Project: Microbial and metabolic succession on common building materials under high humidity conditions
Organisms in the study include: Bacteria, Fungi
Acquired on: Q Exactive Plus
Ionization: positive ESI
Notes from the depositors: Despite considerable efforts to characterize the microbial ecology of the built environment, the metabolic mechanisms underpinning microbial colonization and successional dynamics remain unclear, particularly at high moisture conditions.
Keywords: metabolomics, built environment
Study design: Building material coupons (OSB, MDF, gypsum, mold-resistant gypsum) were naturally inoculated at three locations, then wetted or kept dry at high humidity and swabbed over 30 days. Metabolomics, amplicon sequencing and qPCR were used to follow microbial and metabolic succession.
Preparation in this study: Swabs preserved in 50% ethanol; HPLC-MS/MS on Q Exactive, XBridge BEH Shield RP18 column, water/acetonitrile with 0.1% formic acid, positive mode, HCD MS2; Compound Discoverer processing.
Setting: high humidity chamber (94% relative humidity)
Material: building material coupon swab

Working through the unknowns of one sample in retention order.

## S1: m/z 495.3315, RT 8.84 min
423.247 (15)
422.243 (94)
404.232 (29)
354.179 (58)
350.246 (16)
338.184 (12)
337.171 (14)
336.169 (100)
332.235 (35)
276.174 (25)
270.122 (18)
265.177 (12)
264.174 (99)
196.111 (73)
C29H43N4O3+; most likely C29H39N3O3 as [M+NH4]+. No structure assigned. Confidence 0.99.

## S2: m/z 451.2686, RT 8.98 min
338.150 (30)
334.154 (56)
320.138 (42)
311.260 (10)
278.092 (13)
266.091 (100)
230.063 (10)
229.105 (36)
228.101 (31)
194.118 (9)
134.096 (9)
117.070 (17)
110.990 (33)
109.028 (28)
Best ion formula, uncertain: C26H35N4O3+. Confidence 0.56.

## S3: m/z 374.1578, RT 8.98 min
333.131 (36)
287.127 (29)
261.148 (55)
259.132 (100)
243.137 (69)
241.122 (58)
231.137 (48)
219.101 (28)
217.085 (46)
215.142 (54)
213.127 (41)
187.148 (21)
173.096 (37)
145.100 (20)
Best ion formula, uncertain: C20H24NO6+. Confidence 0.86.

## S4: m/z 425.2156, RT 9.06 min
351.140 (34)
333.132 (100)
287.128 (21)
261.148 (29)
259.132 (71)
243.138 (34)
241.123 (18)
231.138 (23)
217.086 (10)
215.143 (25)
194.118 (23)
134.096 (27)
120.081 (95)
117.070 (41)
Small ions: 134.096 C9H12N+, 120.081 C8H10N+, 117.070 C9H9+. No confident formula. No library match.

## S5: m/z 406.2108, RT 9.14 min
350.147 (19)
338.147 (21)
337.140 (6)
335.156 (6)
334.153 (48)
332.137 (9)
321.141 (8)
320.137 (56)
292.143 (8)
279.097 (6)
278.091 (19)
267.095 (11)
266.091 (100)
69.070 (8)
The ion is C24H28N3O3+. This scan alone may not settle the call.

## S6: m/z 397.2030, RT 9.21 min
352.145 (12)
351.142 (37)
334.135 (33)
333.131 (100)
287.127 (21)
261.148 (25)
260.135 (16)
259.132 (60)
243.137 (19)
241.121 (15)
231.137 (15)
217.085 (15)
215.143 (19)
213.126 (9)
C20H30NO7+; most likely C20H26O7 as [M+NH4]+. No structure assigned. What was isolated is the M+1 isotope of that ion. Confidence 0.88.

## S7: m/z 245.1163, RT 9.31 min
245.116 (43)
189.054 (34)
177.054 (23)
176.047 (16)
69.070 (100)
Neutral losses: C4H8 to 189.054, C5H8 to 177.054. C15H17O3+; most likely C15H16O3 as [M+H]+. No structure assigned. Confidence 0.74.

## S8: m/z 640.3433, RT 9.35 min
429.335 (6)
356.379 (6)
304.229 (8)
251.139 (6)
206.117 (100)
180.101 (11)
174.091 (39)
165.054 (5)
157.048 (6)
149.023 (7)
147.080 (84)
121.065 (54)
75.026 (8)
Best ion formula, uncertain: C29H55NO12P+. This ion alone may not settle the call. Confidence 0.62.

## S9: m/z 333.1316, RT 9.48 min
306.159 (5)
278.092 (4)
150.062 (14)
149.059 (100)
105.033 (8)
Best ion formula, uncertain: C18H21O6+. This ion alone may not settle the call. Confidence 0.63.

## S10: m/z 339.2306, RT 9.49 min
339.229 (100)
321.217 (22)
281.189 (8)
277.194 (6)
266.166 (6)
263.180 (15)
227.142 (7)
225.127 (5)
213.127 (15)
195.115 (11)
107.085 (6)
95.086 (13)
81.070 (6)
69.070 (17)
Small ions: 107.085 C8H11+, 95.086 C7H11+, 81.070 C6H9+, 69.070 C5H9+. No confident formula. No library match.

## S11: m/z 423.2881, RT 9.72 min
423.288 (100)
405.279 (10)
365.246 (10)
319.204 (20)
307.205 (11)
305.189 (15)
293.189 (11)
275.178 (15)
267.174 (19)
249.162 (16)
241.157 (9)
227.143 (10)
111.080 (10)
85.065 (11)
Neutral losses: H2O to 405.279. The ion is C28H39O3+. Confidence 0.92.

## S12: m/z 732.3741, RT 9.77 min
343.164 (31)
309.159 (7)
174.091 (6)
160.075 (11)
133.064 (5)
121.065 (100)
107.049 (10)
Small ions: 121.065 C8H9O+, 107.049 C7H7O+. No confident formula. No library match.

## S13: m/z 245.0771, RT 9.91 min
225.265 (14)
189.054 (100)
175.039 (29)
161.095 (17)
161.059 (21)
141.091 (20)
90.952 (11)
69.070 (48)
Assigned ions: 189.054 C11H9O3+, 69.070 C5H9+. Best ion formula, uncertain: C12H14NaO4+. Confidence 0.51.

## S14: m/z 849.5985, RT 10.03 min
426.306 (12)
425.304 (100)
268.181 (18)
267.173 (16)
Best ion formula, uncertain: C56H81O6+. This ion alone may not settle the call. Confidence 0.83.

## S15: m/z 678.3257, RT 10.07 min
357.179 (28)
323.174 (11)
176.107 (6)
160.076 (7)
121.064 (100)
Main product ions: 176.107 C11H14NO+, 160.076 C10H10NO+, 121.064 C8H9O+. Best ion formula, uncertain: C39H44N5O6+. Confidence 0.66.

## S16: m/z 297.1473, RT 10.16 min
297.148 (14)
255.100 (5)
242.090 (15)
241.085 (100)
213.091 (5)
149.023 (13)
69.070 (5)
Neutral losses: C4H8 to 241.085. Fragment formulas: 255.100 C16H15O3+, 149.023 C8H5O3+, 69.070 C5H9+. C19H21O3+; most likely C19H20O3 as [M+H]+. No structure assigned.

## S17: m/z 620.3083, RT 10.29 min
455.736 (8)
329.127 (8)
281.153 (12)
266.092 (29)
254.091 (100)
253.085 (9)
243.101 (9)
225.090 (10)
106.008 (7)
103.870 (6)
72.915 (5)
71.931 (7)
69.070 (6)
Tentatively C=CC(C)(C)c1[nH]c2ccccc2c1C=C1NC(=O)C2(CC(C)C=CC2C=Cc2c(O)cc(CC=C(C)C)c(O)c2C=O)NC1=O or a related isomer (C38H41N3O5, [M+H]+). Likely class: Prenol lipids. Confidence 0.52.
Chance of each structure for C38H41N3O5 [M+H]+: 0.39 C=CC(C)(C)c1[nH]c2ccccc2c1C=C1NC(=O)C2(CC(C)C=CC2C=Cc2c(O)cc(CC=C(C)C)c(O)c2C=O)NC1=O; 0.18 C=CC(C)(C)c1[nH]c2ccccc2c1C=C1NC(=O)C2(CC(C=Cc3c(O)cc(CC=C(C)C)c(O)c3C=O)C=CC2C)NC1=O; 0.43 none of these

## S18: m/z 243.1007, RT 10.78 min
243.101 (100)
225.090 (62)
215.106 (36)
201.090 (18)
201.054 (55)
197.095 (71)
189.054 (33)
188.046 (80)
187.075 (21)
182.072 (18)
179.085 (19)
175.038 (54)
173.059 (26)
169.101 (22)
Neutral losses: CO to 215.106, C3H6 to 201.054, CH2O2 to 197.095, C5H8 to 175.038. Peaks explained: 215.106 C14H15O2+, 201.054 C12H9O3+, 197.095 C14H13O+, 189.054 C11H9O3+. C15H15O3+; most likely C15H14O3 as [M+H]+. No structure assigned. Confidence 0.81.
Chance of each structure for C15H14O3 [M+H]+: 0.13 5-hydroxy-2-(3-methylbut-2-enyl)naphthalene-1,4-dione, CC(C)=CCC1=CC(=O)c2c(O)cccc2C1=O; 0.04 CC1C=CCC2C(=O)c3cccc(O)c3C(=O)C12; 0.03 Dunnione, (S)-, CC1OC2=C(C(=O)C(=O)c3ccccc32)C1(C)C; 0.80 none of these

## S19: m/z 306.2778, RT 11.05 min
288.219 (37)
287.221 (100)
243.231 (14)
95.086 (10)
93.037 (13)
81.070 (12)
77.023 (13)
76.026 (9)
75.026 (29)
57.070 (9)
Best ion formula, uncertain: C20H36NO+.

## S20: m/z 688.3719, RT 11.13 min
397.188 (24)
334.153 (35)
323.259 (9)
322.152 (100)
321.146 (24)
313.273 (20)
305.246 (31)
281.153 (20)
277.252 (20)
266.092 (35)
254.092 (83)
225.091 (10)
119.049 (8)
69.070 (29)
C43H50N3O5+; most likely C43H49N3O5 as [M+H]+. No structure assigned. Likely class: Prenol lipids. Confidence 0.89.
Chance of each structure for C43H49N3O5 [M+H]+: 0.21 C=CC(C)(C)c1[nH]c2cc(CC=C(C)C)ccc2c1C=C1NC(=O)C2(CC(C=Cc3c(O)cc(CC=C(C)C)c(O)c3C=O)C=CC2C)NC1=O; 0.16 Cryptoechinuline B, C=CC(C)(C)c1[nH]c2cc(CC=C(C)C)ccc2c1C=C1NC(=O)C2(CC(C)C=CC2C=Cc2c(O)cc(CC=C(C)C)c(O)c2C=O)NC1=O; 0.63 none of these

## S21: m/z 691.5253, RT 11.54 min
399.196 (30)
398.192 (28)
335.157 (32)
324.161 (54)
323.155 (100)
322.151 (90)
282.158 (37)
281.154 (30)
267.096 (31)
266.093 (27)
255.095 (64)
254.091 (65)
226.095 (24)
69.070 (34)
Small ions: 69.070 C5H9+. No confident formula. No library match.

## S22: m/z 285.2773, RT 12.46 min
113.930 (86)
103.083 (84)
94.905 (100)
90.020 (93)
Best ion formula, uncertain: C18H37O2+.

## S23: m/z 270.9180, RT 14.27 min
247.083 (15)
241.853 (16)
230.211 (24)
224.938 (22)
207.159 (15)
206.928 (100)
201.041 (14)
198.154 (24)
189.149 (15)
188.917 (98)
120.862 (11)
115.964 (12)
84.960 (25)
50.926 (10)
Reads as inorganic or metal-containing ion. Confidence 0.65.

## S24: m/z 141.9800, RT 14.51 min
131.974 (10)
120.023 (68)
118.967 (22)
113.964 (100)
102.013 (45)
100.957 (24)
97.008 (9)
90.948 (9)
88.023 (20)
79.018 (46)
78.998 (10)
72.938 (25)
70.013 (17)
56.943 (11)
Reads as inorganic or metal-containing ion. This scan alone may not settle the call. Confidence 0.78.
